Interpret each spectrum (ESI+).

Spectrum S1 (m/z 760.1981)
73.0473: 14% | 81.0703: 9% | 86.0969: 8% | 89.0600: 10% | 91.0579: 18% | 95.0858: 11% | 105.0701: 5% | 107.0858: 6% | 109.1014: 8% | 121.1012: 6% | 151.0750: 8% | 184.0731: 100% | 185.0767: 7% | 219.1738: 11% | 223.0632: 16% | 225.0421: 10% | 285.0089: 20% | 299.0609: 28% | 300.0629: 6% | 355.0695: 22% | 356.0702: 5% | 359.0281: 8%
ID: Low-mass fragments fit 121.1012 C9H13+, 109.1014 C8H13+, 107.0858 C8H11+, 105.0701 C8H9+, 95.0858 C7H11+, 89.0600 C4H9O2+, 86.0969 C5H12N+, 81.0703 C6H9+. Formula: undetermined. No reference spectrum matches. It comes off at 3763 s.

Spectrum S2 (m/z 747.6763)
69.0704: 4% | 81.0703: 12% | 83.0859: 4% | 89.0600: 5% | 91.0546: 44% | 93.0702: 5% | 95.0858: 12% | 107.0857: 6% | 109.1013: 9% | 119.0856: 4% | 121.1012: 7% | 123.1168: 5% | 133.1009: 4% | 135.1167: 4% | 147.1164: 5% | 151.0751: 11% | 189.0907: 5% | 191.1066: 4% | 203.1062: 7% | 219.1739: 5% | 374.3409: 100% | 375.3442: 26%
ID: Best ion formula, uncertain: C50H87N2O2+. This ion alone may not settle the call. It comes off at 3775 s.

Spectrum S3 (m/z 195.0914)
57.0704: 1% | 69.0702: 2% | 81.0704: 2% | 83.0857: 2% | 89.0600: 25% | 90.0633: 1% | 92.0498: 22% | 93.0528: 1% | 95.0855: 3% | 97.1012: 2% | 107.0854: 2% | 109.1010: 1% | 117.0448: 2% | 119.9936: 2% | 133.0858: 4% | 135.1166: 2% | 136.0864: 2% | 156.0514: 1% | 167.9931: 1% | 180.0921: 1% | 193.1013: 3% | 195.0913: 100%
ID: Best ion formula, uncertain: C13H11N2+. It comes off at 3774 s.

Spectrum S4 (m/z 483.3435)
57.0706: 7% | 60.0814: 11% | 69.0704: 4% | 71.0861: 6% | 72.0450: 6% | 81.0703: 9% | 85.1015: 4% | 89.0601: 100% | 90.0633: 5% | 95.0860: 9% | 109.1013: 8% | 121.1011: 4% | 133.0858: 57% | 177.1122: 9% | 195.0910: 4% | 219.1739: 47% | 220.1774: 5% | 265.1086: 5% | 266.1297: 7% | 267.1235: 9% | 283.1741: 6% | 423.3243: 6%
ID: Low-mass fragments fit 133.0858 C6H13O3+, 109.1013 C8H13+, 95.0860 C7H11+, 89.0601 C4H9O2+, 81.0703 C6H9+, 71.0861 C5H11+. Formula candidates: C26H47N2O6+ (score 0.13, explains 64%). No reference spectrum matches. It comes off at 3764 s.

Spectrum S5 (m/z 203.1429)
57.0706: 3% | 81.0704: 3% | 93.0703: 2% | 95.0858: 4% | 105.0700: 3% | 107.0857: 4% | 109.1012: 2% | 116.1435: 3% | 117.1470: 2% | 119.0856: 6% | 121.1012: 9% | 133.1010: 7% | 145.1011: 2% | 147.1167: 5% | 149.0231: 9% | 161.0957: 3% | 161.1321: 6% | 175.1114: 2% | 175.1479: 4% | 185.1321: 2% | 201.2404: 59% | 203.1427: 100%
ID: Best ion formula, uncertain: C14H19O+. It comes off at 3768 s.

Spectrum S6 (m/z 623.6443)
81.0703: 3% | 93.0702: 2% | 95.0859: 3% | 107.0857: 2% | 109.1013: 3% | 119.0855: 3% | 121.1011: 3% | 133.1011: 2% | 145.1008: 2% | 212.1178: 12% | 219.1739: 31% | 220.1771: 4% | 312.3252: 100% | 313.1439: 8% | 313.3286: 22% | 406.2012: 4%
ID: Best ion formula, uncertain: C40H83N2O2+. It comes off at 3770 s.

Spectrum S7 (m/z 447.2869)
57.0705: 3% | 73.0474: 3% | 81.0703: 2% | 91.0578: 4% | 95.0858: 2% | 109.1015: 2% | 149.0232: 2% | 167.0550: 3% | 178.1221: 3% | 179.1065: 3% | 187.0362: 100% (C9H8NaO3+) | 188.0394: 9% | 195.0912: 3% | 212.1177: 12% (C13H17NaO+•) | 213.1216: 2% | 219.1739: 10% (C15H23O+) | 220.1776: 3% | 227.0628: 3% | 233.1523: 2% | 234.1563: 3% | 428.2691: 12% | 429.2721: 5%
ID: Ion C28H40NaO3+, likely [M+Na]+ of C28H40O3; structure open. This ion alone may not settle the call. It comes off at 3765 s.

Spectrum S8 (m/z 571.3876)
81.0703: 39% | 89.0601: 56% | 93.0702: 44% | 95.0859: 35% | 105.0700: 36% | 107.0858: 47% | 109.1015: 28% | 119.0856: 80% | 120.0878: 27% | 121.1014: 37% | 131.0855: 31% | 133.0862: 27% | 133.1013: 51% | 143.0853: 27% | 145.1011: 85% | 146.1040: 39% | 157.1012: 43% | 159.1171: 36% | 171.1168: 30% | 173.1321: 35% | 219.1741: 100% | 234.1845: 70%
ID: Low-mass fragments fit 171.1168 C13H15+, 159.1171 C12H15+, 157.1012 C12H13+, 145.1011 C11H13+, 143.0853 C11H11+, 133.1013 C10H13+, 133.0862 C6H13O3+, 131.0855 C10H11+, 121.1014 C9H13+, 119.0856 C9H11+, 109.1015 C8H13+, 107.0858 C8H11+, 105.0700 C8H9+, 95.0859 C7H11+, 93.0702 C7H9+, 89.0601 C4H9O2+, 81.0703 C6H9+. Formula: undetermined. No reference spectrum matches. It comes off at 3769 s.

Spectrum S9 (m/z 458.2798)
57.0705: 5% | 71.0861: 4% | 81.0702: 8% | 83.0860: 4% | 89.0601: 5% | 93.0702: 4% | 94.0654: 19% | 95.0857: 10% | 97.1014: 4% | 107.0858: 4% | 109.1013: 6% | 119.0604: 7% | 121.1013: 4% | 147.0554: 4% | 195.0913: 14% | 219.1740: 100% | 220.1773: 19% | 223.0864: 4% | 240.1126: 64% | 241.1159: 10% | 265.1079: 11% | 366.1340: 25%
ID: Low-mass fragments fit 119.0604 C7H7N2+, 109.1013 C8H13+, 95.0857 C7H11+, 94.0654 C6H8N+, 89.0601 C4H9O2+, 81.0702 C6H9+. Formula: undetermined. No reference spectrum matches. It comes off at 3767 s.

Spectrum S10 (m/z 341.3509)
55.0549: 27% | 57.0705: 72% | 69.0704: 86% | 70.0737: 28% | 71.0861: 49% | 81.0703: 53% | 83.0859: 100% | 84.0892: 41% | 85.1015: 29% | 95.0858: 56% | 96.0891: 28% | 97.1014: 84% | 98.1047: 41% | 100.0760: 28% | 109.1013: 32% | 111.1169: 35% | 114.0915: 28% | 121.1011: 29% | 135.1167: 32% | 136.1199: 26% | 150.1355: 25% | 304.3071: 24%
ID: Low-mass fragments fit 135.1167 C10H15+, 121.1011 C9H13+, 114.0915 C6H12NO+, 111.1169 C8H15+, 109.1013 C8H13+, 100.0760 C5H10NO+, 97.1014 C7H13+, 95.0858 C7H11+, 85.1015 C6H13+, 83.0859 C6H11+, 81.0703 C6H9+, 71.0861 C5H11+, 69.0704 C5H9+. Formula: undetermined. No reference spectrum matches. It comes off at 3763 s.

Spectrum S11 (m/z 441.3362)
57.0706: 22% (C4H9+) | 67.0549: 12% (C5H7+) | 69.0705: 40% (C5H9+) | 81.0704: 100% (C6H9+) | 83.0860: 16% (C6H11+) | 89.0601: 25% | 93.0702: 18% (C7H9+) | 95.0859: 54% (C7H11+) | 107.0857: 20% (C8H11+) | 109.1014: 35% (C8H13+) | 121.1012: 22% (C9H13+) | 123.1167: 17% (C9H15+) | 133.0858: 12% | 135.1167: 18% (C10H15+) | 137.1322: 13% (C10H17+) | 149.1322: 15% (C11H17+) | 164.1066: 45% | 165.0908: 93% (C10H13O2+) | 181.0858: 20% (C10H13O3+) | 204.1375: 12% | 205.1226: 17% (C13H17O2+) | 422.3406: 28%
ID: Ion C29H45O3+, likely [M+H]+ of C29H44O3; structure open. Likely class: Prenol lipids. It comes off at 3770 s.
Chance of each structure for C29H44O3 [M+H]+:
  Vatiquinone, CC(C)=CCCC(C)=CCCC(C)=CCCC(C)(O)CCC1=C(C)C(=O)C(C)=C(C)C1=O 22%
  13'-hydroxy-alpha-tocotrienol, CC(=CCCC(C)=CCCC(C)=CCCC1(C)CCc2c(C)c(O)c(C)c(C)c2O1)CO 13%
  CC(C)=CCCC(C)=CCCC(C)=CCCC1(C)CCc2c(CO)c(O)c(C)c(C)c2O1 6%
  other 59%

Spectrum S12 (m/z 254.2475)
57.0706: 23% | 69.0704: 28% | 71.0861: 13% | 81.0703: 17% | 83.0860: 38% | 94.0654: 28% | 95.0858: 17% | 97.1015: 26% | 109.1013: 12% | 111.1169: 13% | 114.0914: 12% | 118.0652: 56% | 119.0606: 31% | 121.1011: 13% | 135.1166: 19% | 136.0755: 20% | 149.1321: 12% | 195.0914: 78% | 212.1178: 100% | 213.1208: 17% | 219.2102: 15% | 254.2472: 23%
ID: Mass differences fit H2O + NH3 to 219.2102. Low-mass fragments fit 114.0914 C6H12NO+, 111.1169 C8H15+, 109.1013 C8H13+, 97.1015 C7H13+, 95.0858 C7H11+, 83.0860 C6H11+, 81.0703 C6H9+, 71.0861 C5H11+, 69.0704 C5H9+. Formula: undetermined. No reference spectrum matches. It comes off at 3762 s.

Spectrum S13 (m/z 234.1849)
57.0705: 10% (C4H9+) | 67.0546: 2% (C5H7+) | 69.0703: 1% (C5H9+) | 81.0704: 5% (C6H9+) | 93.0700: 2% (C7H9+) | 95.0858: 5% (C7H11+) | 104.0707: 4% | 105.0701: 2% (C8H9+) | 107.0857: 3% (C8H11+) | 109.1011: 3% (C8H13+) | 121.1013: 4% (C9H13+) | 133.1016: 2% (C10H13+) | 135.1165: 4% (C10H15+ (loss of C5H9NO)) | 149.1321: 2% (C11H17+ (loss of C4H7NO)) | 159.1166: 3% (C12H15+ (loss of C3H9NO)) | 177.0911: 2% | 178.1223: 2% (C11H16NO+ (loss of C4H8)) | 179.1062: 13% | 195.0911: 2% | 207.1744: 2% (C14H23O+ (loss of HCN)) | 217.1578: 2% | 234.1847: 100% (C15H24NO+ precursor)
ID: Best ion formula, uncertain: C15H24NO+. May be an in-source fragment. It comes off at 3761 s.

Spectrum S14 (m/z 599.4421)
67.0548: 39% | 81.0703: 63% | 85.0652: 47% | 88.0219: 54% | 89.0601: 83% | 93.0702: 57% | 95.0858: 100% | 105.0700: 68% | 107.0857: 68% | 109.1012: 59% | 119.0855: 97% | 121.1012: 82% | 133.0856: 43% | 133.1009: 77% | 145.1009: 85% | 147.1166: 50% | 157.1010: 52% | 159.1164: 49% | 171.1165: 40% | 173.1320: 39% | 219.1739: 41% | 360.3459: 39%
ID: Low-mass fragments fit 171.1165 C13H15+, 157.1010 C12H13+, 147.1166 C11H15+, 145.1009 C11H13+, 133.1009 C10H13+, 133.0856 C6H13O3+, 121.1012 C9H13+, 119.0855 C9H11+, 109.1012 C8H13+, 107.0857 C8H11+, 105.0700 C8H9+, 95.0858 C7H11+, 93.0702 C7H9+, 89.0601 C4H9O2+, 85.0652 C5H9O+, 81.0703 C6H9+, 67.0548 C5H7+. Formula: undetermined. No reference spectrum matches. It comes off at 3765 s.

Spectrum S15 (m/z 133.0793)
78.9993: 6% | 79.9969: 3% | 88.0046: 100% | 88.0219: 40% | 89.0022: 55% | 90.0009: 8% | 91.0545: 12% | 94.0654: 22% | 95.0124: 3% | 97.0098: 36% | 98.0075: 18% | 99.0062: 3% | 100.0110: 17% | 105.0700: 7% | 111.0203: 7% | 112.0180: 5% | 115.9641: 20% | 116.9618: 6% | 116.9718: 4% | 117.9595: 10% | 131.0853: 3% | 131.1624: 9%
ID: Best ion formula, uncertain: C5H13N2S+. The call may need more than this one scan. Much of the strong signal is not assigned to this ion. It comes off at 3773 s.

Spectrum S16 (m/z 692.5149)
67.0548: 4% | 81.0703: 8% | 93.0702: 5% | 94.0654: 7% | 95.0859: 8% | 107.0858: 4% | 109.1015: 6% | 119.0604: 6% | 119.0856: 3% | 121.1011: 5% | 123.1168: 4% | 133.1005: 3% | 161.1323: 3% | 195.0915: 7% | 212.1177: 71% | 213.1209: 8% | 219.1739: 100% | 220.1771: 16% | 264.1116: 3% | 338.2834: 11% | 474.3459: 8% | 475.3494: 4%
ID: Low-mass fragments fit 119.0604 C7H7N2+, 109.1015 C8H13+, 95.0859 C7H11+, 94.0654 C6H8N+, 81.0703 C6H9+. Formula: undetermined. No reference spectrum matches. It comes off at 3772 s.

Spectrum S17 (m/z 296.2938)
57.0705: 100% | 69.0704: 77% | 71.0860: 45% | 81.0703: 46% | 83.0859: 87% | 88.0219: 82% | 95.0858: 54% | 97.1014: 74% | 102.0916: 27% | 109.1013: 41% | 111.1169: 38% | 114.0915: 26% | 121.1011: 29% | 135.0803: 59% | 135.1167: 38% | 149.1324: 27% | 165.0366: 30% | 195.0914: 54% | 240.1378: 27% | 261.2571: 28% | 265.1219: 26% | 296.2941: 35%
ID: Mass differences fit H2O + NH3 to 261.2571. Low-mass fragments fit 114.0915 C6H12NO+, 111.1169 C8H15+, 109.1013 C8H13+, 102.0916 C5H12NO+, 97.1014 C7H13+, 95.0858 C7H11+, 83.0859 C6H11+, 81.0703 C6H9+, 71.0860 C5H11+, 69.0704 C5H9+. Formula: undetermined. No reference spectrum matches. It comes off at 3766 s.

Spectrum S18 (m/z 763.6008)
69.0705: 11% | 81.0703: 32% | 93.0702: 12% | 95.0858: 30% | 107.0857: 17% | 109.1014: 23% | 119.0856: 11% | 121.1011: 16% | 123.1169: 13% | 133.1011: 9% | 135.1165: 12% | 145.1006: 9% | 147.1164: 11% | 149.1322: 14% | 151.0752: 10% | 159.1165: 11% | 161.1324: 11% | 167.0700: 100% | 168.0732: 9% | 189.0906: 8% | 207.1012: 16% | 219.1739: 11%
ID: Low-mass fragments fit 161.1324 C12H17+, 149.1322 C11H17+, 135.1165 C10H15+, 133.1011 C10H13+, 123.1169 C9H15+, 121.1011 C9H13+, 119.0856 C9H11+, 109.1014 C8H13+, 107.0857 C8H11+, 95.0858 C7H11+, 93.0702 C7H9+, 81.0703 C6H9+, 69.0705 C5H9+. Formula: undetermined. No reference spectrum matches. It comes off at 3761 s.

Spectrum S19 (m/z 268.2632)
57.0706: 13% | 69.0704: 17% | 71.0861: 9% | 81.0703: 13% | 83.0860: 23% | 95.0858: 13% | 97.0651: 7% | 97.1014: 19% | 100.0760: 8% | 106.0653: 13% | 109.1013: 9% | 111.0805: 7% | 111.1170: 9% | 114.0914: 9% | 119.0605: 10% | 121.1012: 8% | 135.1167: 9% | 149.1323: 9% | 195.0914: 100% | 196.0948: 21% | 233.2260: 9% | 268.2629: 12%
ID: The ion is C17H34NO+. It comes off at 3763 s.

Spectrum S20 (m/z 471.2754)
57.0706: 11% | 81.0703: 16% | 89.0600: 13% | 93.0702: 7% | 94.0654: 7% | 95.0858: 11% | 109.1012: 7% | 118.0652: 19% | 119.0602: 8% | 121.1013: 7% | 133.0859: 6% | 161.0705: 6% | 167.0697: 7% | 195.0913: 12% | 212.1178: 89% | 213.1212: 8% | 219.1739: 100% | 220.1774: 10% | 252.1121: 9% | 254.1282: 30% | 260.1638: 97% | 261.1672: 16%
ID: Low-mass fragments fit 133.0859 C6H13O3+, 121.1013 C9H13+, 119.0602 C7H7N2+, 118.0652 C8H8N+, 109.1012 C8H13+, 95.0858 C7H11+, 94.0654 C6H8N+, 93.0702 C7H9+, 89.0600 C4H9O2+, 81.0703 C6H9+. Formula: undetermined. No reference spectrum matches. It comes off at 3763 s.

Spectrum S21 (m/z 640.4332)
81.0703: 64% (C6H9+) | 89.0600: 46% | 93.0702: 52% (C7H9+) | 95.0858: 66% (C7H11+) | 105.0701: 56% (C8H9+) | 107.0857: 56% (C8H11+) | 109.1013: 48% (C8H13+) | 119.0855: 98% (C9H11+) | 121.1012: 72% (C9H13+) | 131.0853: 42% (C10H11+) | 133.1010: 100% (C10H13+) | 135.1168: 31% (C10H15+) | 145.1010: 94% (C11H13+) | 147.1168: 37% (C11H15+) | 157.1009: 39% (C12H13+) | 159.1166: 46% (C12H15+) | 171.1167: 36% (C13H15+) | 173.1321: 43% (C13H17+) | 183.1165: 29% (C14H15+) | 197.1324: 33% (C15H17+) | 219.1741: 46% (C15H23O+) | 283.2623: 47%
ID: Best ion formula, uncertain: C42H58NO4+. It comes off at 3768 s.

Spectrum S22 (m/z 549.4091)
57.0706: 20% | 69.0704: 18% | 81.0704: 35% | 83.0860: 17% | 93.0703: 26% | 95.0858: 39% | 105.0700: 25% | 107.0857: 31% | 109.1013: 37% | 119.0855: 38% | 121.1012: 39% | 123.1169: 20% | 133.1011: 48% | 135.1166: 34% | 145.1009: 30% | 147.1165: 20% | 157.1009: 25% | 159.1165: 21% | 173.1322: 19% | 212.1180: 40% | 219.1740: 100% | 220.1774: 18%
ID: Low-mass fragments fit 173.1322 C13H17+, 157.1009 C12H13+, 147.1165 C11H15+, 145.1009 C11H13+, 135.1166 C10H15+, 133.1011 C10H13+, 123.1169 C9H15+, 121.1012 C9H13+, 119.0855 C9H11+, 109.1013 C8H13+, 107.0857 C8H11+, 105.0700 C8H9+, 95.0858 C7H11+, 93.0703 C7H9+, 83.0860 C6H11+, 81.0704 C6H9+, 69.0704 C5H9+. Formula: undetermined. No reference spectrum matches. It comes off at 3769 s.

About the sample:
Source: Nelumbo nucifera
Mass spectrometer: Q Exactive
Study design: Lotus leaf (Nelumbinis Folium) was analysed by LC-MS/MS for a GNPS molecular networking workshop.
This injection: material: leaf; method: Q Exactive
Dataset: Workshop molecular network
Keywords: Lotus leaf (Nelumbinis Folium), GNPS
